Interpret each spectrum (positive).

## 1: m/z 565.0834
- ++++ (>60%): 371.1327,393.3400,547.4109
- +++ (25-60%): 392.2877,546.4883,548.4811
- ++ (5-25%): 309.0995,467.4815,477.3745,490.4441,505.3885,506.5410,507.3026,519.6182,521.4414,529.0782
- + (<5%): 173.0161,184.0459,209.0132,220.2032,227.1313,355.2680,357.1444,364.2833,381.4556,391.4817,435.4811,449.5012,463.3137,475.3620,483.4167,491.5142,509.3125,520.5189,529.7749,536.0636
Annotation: Tentative composition C16H27N2O16P2+. A better scan would help confirm this. Much of the strong signal is not assigned to this ion. Retention 24.8 min.

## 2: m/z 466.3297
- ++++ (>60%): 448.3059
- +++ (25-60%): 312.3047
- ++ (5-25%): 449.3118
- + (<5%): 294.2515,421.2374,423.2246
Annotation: Composition C23H49NO6P+; not identified further. A better scan would help confirm this. Much of the strong signal is not assigned to this ion. Retention 25.1 min.

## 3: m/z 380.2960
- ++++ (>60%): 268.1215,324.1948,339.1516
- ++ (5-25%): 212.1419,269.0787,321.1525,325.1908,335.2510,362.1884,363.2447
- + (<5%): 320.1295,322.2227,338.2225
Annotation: Tentative composition C26H38NO+. A better scan would help confirm this. Much of the strong signal is not assigned to this ion. Retention 25.1 min.

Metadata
Species: Mus musculus
Mass spectrometer: LTQ Orbitrap Velos Pro
Study design: Lipidomics of mouse lung after infection with wild-type or mutant H7N9 influenza virus, compared with mock inoculation. Lungs were collected at 1, 2, 4 and 7 days after infection with about 5 biological replicates per group.
Time: 2 days
Material: lung
Method: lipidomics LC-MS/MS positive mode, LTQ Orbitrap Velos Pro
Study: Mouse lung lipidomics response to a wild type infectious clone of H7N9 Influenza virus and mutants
